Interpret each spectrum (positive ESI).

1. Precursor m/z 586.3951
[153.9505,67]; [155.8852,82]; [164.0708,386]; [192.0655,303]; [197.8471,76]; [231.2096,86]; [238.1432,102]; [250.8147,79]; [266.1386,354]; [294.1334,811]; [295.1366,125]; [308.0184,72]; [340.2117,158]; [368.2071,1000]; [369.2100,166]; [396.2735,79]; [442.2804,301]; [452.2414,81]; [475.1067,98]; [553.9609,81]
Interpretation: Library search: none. Formula candidates: C31H56NO9+, score 0.67. If C31H56NO9+: fragment formulas: 442.2804 C23H40NO7+, 368.2071 C19H30NO6+, 340.2117 C18H30NO5+, 294.1334 C15H20NO5+, 266.1386 C14H20NO4+, 238.1432 C13H20NO3+, 192.0655 C10H10NO3+, 164.0708 C9H10NO2+. It comes off at 397 s.

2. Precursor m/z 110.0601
[55.0548,38] [C4H7+]; [65.0389,12] [C5H5+]; [68.0499,23] [C4H6N+]; [69.0450,37]; [70.0655,78]; [71.0343,7]; [77.9989,10]; [82.0653,68] [C5H8N+]; [83.0493,43] [C5H7O+]; [83.0605,21]; [87.0042,46]; [88.0044,47]; [93.0449,37]; [96.0095,9]; [97.0096,25]; [100.0243,8]; [110.0601,1000] [C6H8NO+ (precursor)]
Interpretation: Best ion formula, uncertain: C6H8NO+. It comes off at 399 s.

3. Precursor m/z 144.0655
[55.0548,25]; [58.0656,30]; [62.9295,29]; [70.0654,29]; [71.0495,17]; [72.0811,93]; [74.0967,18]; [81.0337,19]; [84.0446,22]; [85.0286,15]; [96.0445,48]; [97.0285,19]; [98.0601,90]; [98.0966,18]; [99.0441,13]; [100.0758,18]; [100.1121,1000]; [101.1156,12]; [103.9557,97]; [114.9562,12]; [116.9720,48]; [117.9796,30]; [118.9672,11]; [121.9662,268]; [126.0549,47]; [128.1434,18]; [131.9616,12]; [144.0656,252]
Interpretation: Best ion formula, uncertain: C6H10NO3+. This ion alone may not settle the call. Some main peaks are unassigned, so the spectrum may be mixed. It comes off at 392 s.

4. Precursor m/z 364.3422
[57.0704,14]; [71.0858,14]; [89.0598,672]; [90.0631,30]; [107.0702,44] [C4H11O3+]; [133.0859,112]; [134.0888,10]; [151.0966,1000] [C6H15O4+]; [152.0999,70]; [201.0909,13]
Interpretation: [M+NH4]+ of C20H42O4; a weak lead is 2-[2-(2-tetradecoxyethoxy)ethoxy]ethanol, CCCCCCCCCCCCCCOCCOCCOCCO or something close to it. Class: Organooxygen compounds. It comes off at 384 s.
Structure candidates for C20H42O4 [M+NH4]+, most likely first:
  2-[2-(2-tetradecoxyethoxy)ethoxy]ethanol, CCCCCCCCCCCCCCOCCOCCOCCO: 52%
  2-[2-(2-tetradecan-2-yloxyethoxy)ethoxy]ethanol, CCCCCCCCCCCCC(C)OCCOCCOCCO: 5%
  none of these: 43%

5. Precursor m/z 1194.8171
[57.0703,16]; [83.0493,84] [C5H7O+]; [107.0491,122] [C7H7O+ hydroxybenzyl]; [149.0598,113] [C9H9O2+]; [163.1118,342] [C11H15O+]; [164.1151,21]; [203.1067,55] [C13H15O2+]; [203.1431,18]; [204.1103,14]; [205.1224,104] [C13H17O2+]; [206.1253,11]; [219.1745,1000] [C15H23O+ (*Cc1cc(C(C)(C)C)c(O)c(C(C)(C)C)c1)]; [220.1777,112]; [259.1694,386] [C17H23O2+]; [260.1726,158]; [261.1746,17]; [261.1863,12]; [267.1229,10]; [415.1759,27]; [563.2271,24]
Interpretation: [M+NH4]+ of C73H108O12, probably Antioxidant 1010, CC(C)(C)c1cc(CCC(=O)OCC(COC(=O)CCc2cc(C(C)(C)C)c(O)c(C(C)(C)C)c2)(COC(=O)CCc2cc(C(C)(C)C)c(O)c(C(C)(C)C)c2)COC(=O)CCc2cc(C(C)(C)C)c(O)c(C(C)(C)C)c2)cc(C(C)(C)C)c1O. It comes off at 383 s.
Structure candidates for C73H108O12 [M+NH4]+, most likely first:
  Antioxidant 1010, CC(C)(C)c1cc(CCC(=O)OCC(COC(=O)CCc2cc(C(C)(C)C)c(O)c(C(C)(C)C)c2)(COC(=O)CCc2cc(C(C)(C)C)c(O)c(C(C)(C)C)c2)COC(=O)CCc2cc(C(C)(C)C)c(O)c(C(C)(C)C)c2)cc(C(C)(C)C)c1O: 73%
  none of these: 27%

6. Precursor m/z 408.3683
[57.0704,29]; [71.0858,29]; [85.1013,20]; [87.0440,18]; [89.0598,1000]; [90.0630,39]; [99.0805,13]; [107.0704,72] [C4H11O3+]; [133.0859,467]; [134.0893,32]; [149.0234,17]; [151.0965,76] [C6H15O4+]; [177.1122,86]; [195.1227,875] [C8H19O5+]; [196.1261,77]
Interpretation: [M+NH4]+ of C22H46O5; a weak lead is 2-[2-[2-(2-tetradecoxyethoxy)ethoxy]ethoxy]ethanol, CCCCCCCCCCCCCCOCCOCCOCCOCCO or something close to it. Class: Organooxygen compounds. It comes off at 383 s.
Structure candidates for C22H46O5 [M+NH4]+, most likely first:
  2-[2-[2-(2-tetradecoxyethoxy)ethoxy]ethoxy]ethanol, CCCCCCCCCCCCCCOCCOCCOCCOCCO: 64%
  none of these: 36%

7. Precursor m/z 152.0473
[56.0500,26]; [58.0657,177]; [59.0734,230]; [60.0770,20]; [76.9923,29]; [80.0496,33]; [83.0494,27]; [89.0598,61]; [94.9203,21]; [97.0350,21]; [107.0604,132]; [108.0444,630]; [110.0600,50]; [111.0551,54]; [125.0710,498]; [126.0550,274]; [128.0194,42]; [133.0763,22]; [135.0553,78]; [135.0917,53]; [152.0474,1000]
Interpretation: The ion is C6H11KNO+. This ion alone may not settle the call. It comes off at 392 s.

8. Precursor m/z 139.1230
[69.0451,11] [C3H5N2+]; [70.0290,11]; [70.0655,36] [C4H8N+]; [72.9373,10]; [73.0287,18]; [73.0399,15]; [74.0967,188] [C4H12N+]; [81.0339,9]; [83.0493,9]; [94.0651,35] [C6H8N+]; [95.0494,10]; [97.0761,70] [C5H9N2+]; [98.0965,83] [C6H12N+]; [98.9613,16]; [99.0551,9]; [110.0840,10]; [111.0917,74] [C6H11N2+]; [111.9685,14]; [112.0392,13]; [113.9637,11]; [116.9718,67]; [121.0397,23]; [121.0760,33]; [122.0601,30]; [122.0715,9]; [122.0964,12] [C8H12N+]; [124.1121,9]; [139.1230,1000] [C8H15N2+ (precursor)]
Interpretation: Best ion formula, uncertain: C8H15N2+. It comes off at 398 s.

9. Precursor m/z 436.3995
[59.0237,54]; [71.0860,60] [C5H11+]; [80.8706,53]; [87.0442,68] [C4H7O2+]; [89.0598,1000]; [105.8913,51]; [109.1012,74] [C8H13+]; [123.8725,57]; [133.0859,599]; [151.0967,93] [C6H15O4+]; [177.1120,75]; [195.1228,528] [C8H19O5+]; [239.1491,565]; [292.2446,56]
Interpretation: [M+NH4]+ of C24H50O5; a weak lead is 2-[2-[2-(2-hexadecoxyethoxy)ethoxy]ethoxy]ethanol, CCCCCCCCCCCCCCCCOCCOCCOCCOCCO or something close to it. Class: Organooxygen compounds. It comes off at 386 s.
Structure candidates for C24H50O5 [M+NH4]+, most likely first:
  2-[2-[2-(2-hexadecoxyethoxy)ethoxy]ethoxy]ethanol, CCCCCCCCCCCCCCCCOCCOCCOCCOCCO: 70%
  none of these: 30%

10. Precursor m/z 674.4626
[71.0495,61] [C4H7O+]; [83.0493,177] [C5H7O+]; [101.0597,73] [C5H9O2+]; [107.0491,207] [C7H7O+ hydroxybenzyl]; [149.0598,160] [C9H9O2+]; [150.0632,20]; [159.0802,34]; [161.0809,65] [C7H13O4+]; [163.1118,399] [C11H15O+]; [164.1151,48]; [184.0734,126] [C9H12O4+•]; [205.1222,33]; [219.1745,164] [C15H23O+ (*Cc1cc(C(C)(C)C)c(O)c(C(C)(C)C)c1)]; [220.1780,29]; [267.1228,1000] [C14H19O5+]; [268.1261,154]; [323.1854,802] [C18H27O5+]; [324.1888,149]; [379.2480,30]; [415.1753,177]; [416.1789,37]; [433.1859,129] [C23H29O8+]; [434.1891,24]; [471.2374,107]; [472.2410,30]; [489.2487,56] [C27H37O8+]; [527.2996,62]; [528.3030,20]
Interpretation: [M+NH4]+ of C39H60O8, probably CC(C)(C)c1cc(CCC(=O)OCC(CO)(CO)COC(=O)CCc2cc(C(C)(C)C)c(O)c(C(C)(C)C)c2)cc(C(C)(C)C)c1O. It comes off at 387 s.
Structure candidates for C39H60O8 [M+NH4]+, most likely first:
  CC(C)(C)c1cc(CCC(=O)OCC(CO)(CO)COC(=O)CCc2cc(C(C)(C)C)c(O)c(C(C)(C)C)c2)cc(C(C)(C)C)c1O: 75%
  none of these: 25%

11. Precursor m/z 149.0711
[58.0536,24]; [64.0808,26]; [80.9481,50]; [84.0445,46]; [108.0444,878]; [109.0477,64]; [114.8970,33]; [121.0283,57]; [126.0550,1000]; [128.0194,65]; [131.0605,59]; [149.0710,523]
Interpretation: The ion is C8H9N2O+. It comes off at 393 s.

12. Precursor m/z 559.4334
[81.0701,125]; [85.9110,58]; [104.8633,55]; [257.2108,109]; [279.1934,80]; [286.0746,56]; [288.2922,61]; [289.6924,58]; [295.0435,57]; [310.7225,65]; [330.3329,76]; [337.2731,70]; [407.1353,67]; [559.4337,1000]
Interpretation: The ion is C33H60NaO5+. This ion alone may not settle the call. It comes off at 394 s.

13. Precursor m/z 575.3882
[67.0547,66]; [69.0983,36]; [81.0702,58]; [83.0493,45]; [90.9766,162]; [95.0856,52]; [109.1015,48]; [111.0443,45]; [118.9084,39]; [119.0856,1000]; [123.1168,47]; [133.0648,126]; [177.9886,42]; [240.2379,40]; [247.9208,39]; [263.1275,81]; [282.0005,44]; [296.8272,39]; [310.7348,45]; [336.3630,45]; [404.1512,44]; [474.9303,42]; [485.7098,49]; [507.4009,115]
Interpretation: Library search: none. No formula scored well. Small ions: 119.0856 C9H11+, 95.0856 C7H11+, 81.0702 C6H9+, 67.0547 C5H7+. It comes off at 394 s.

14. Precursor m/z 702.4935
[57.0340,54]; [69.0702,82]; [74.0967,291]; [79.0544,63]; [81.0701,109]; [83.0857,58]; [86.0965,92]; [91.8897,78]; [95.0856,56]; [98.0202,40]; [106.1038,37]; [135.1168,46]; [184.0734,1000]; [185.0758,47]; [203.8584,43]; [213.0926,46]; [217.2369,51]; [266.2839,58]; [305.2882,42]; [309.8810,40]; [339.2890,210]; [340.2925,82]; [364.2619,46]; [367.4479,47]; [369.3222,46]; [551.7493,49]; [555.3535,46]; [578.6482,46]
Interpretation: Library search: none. Formula candidates: C41H68NO8+, score 0.36. Small ions: 95.0856 C7H11+, 86.0965 C5H12N+, 83.0857 C6H11+, 81.0701 C6H9+, 79.0544 C6H7+, 74.0967 C4H12N+, 69.0702 C5H9+, 57.0340 C3H5O+. It comes off at 388 s.

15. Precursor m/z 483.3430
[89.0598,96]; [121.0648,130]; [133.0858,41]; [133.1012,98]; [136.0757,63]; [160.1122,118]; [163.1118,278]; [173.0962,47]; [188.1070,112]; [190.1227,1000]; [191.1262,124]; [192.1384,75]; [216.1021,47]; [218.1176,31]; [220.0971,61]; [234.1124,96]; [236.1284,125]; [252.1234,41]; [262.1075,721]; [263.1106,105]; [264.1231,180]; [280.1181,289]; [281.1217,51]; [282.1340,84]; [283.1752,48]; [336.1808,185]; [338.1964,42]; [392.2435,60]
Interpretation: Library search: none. Formula candidates: C26H47N2O6+, score 0.31. Small ions: 163.1118 C11H15O+, 160.1122 C11H14N+, 136.0757 C8H10NO+, 133.1012 C10H13+, 121.0648 C8H9O+, 89.0598 C4H9O2+. It comes off at 385 s.

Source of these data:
Sample origin: Homo sapiens
Instrument: Q Exactive
Material: human milk
Keywords: Human milk, Breastmilk
